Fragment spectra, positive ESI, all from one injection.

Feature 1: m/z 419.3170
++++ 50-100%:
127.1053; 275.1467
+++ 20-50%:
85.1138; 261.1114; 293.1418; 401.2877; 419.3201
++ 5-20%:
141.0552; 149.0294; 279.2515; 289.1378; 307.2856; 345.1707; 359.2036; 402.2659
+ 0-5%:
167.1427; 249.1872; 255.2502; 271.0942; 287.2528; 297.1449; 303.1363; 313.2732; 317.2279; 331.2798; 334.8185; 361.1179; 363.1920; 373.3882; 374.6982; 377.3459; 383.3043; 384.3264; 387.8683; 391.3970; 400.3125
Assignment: Tentative composition C26H43O4+. This scan alone may not settle the call. Some main peaks are unassigned, so the spectrum may be mixed. It comes off at 13.0 min.

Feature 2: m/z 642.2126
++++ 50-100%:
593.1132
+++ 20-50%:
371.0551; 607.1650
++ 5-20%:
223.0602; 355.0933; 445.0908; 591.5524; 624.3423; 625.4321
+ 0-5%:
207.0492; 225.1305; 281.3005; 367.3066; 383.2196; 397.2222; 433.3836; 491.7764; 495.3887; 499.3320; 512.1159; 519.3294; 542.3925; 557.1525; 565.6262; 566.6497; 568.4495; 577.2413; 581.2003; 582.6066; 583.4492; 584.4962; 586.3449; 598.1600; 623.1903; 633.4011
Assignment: Reads as siloxane background ion. This scan alone may not settle the call. Confidence 0.93. It comes off at 13.1 min.

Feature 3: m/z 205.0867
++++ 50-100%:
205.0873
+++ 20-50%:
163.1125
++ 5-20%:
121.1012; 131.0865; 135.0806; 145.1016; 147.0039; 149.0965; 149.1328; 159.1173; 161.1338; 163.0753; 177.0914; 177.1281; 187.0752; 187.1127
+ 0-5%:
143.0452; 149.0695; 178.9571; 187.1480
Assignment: Tentative composition C12H13O3+. This scan alone may not settle the call. It comes off at 13.1 min.

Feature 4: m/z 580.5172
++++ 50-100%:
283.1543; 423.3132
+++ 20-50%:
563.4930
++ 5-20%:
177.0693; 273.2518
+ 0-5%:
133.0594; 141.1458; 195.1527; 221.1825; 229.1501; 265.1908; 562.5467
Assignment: Tentative composition C32H70NO7+. This scan alone may not settle the call. Some main peaks are unassigned, so the spectrum may be mixed. It comes off at 13.2 min.

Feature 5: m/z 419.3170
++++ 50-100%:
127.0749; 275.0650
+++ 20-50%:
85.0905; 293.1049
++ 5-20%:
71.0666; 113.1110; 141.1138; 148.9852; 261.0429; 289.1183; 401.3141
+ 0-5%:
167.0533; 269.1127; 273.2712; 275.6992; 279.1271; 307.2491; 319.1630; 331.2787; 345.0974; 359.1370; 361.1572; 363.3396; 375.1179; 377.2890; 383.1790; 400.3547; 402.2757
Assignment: Composition C26H43O4+; not identified further. This scan alone may not settle the call. Some main peaks are unassigned, so the spectrum may be mixed. It comes off at 13.3 min.

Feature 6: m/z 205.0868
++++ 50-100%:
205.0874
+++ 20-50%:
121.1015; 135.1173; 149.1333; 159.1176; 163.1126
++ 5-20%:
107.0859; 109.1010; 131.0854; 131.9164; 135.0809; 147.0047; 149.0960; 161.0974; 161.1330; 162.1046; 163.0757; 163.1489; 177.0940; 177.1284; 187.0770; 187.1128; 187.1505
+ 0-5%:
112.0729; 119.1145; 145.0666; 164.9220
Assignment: Composition C12H13O3+; not identified further. This scan alone may not settle the call. It comes off at 13.6 min.

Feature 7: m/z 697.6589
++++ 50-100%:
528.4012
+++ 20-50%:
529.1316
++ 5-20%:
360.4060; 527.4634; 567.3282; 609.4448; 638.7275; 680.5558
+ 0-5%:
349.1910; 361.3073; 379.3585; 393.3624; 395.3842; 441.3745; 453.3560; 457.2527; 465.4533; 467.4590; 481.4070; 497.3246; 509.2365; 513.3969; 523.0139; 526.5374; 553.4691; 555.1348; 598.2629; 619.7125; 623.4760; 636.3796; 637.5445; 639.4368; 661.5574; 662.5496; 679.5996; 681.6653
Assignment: Composition C44H86N2NaO2+; not identified further. Another ion of the same compound would help confirm this. Some main peaks are unassigned, so the spectrum may be mixed. It comes off at 13.7 min.

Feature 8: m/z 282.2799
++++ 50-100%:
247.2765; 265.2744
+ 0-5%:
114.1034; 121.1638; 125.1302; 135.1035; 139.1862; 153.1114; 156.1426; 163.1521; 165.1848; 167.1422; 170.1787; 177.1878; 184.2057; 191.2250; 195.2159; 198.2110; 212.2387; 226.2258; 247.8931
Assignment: Tentative composition C18H36NO+. This scan alone may not settle the call. It comes off at 13.7 min.

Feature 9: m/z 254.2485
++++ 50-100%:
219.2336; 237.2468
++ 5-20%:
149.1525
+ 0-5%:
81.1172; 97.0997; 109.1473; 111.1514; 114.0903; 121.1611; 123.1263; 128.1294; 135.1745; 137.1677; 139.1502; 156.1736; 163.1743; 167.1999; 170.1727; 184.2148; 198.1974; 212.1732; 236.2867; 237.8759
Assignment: Likely formula C16H31NO ([M+H]+, ion C16H32NO+). Class: Fatty Acyls. This scan alone may not settle the call. Confidence 0.85. It comes off at 13.8 min.

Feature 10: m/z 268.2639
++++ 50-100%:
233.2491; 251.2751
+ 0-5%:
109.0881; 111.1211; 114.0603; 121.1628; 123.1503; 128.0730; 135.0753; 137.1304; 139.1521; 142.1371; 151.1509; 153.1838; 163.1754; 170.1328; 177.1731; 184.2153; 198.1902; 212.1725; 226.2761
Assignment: Composition C17H34NO+; not identified further. This scan alone may not settle the call. Some main peaks are unassigned, so the spectrum may be mixed. It comes off at 13.8 min.

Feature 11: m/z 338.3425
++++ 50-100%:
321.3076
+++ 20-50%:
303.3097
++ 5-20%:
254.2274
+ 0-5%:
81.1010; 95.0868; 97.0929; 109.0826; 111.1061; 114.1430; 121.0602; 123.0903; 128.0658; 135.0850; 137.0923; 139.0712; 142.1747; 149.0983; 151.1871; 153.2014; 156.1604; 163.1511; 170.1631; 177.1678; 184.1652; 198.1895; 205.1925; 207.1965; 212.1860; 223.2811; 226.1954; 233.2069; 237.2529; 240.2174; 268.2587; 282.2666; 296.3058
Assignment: Tentative composition C22H44NO+. This scan alone may not settle the call. Some main peaks are unassigned, so the spectrum may be mixed. It comes off at 13.8 min.

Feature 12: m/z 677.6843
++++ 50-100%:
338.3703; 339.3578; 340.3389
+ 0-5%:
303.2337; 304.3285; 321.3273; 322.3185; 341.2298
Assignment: Tentative composition C44H87N2O2+. What was isolated is the M+2 isotope of that ion. It comes off at 13.8 min.

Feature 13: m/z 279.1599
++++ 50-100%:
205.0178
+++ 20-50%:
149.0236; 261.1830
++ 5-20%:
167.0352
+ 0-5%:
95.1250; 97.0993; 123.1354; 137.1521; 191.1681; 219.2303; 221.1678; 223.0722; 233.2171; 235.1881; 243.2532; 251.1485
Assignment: Composition C16H23O4+; not identified further. This scan alone may not settle the call. Some main peaks are unassigned, so the spectrum may be mixed. It comes off at 13.9 min.

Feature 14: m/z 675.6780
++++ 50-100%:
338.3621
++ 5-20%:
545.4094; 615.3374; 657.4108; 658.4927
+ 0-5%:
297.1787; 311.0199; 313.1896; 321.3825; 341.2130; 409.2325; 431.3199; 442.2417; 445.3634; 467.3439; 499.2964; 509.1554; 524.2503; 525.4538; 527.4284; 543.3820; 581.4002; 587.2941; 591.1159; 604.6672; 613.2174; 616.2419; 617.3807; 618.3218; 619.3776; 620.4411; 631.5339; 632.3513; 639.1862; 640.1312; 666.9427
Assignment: Composition C44H87N2O2+; not identified further. This scan alone may not settle the call. Some main peaks are unassigned, so the spectrum may be mixed. It comes off at 14.0 min.

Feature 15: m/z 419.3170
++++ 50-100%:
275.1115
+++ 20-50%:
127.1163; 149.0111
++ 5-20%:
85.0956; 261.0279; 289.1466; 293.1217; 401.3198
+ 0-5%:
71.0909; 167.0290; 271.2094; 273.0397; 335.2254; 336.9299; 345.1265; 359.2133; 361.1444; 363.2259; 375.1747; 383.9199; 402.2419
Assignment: Tentative composition C26H43O4+. This scan alone may not settle the call. Some main peaks are unassigned, so the spectrum may be mixed. It comes off at 14.0 min.

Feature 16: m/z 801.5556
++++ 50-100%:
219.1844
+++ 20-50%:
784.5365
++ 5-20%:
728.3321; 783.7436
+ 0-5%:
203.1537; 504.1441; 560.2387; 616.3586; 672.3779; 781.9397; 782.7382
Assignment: Tentatively Irganox 3114, CC(C)(C)c1cc(Cn2c(=O)n(Cc3cc(C(C)(C)C)c(O)c(C(C)(C)C)c3)c(=O)n(Cc3cc(C(C)(C)C)c(O)c(C(C)(C)C)c3)c2=O)cc(C(C)(C)C)c1O (C48H69N3O6, [M+NH4]+). This scan alone may not settle the call. Confidence 0.53. It comes off at 14.1 min.
Structure candidates for C48H69N3O6 [M+NH4]+, most likely first: Irganox 3114, CC(C)(C)c1cc(Cn2c(=O)n(Cc3cc(C(C)(C)C)c(O)c(C(C)(C)C)c3)c(=O)n(Cc3cc(C(C)(C)C)c(O)c(C(C)(C)C)c3)c2=O)cc(C(C)(C)C)c1O (0.53) | something else (0.47)

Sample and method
Organism or sample type: Homo sapiens
Acquired on: LTQ Velos ETD
Material: cerebrospinal fluid
Clinical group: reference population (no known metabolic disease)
Method: lipidomics LC-MS/MS positive mode
Project: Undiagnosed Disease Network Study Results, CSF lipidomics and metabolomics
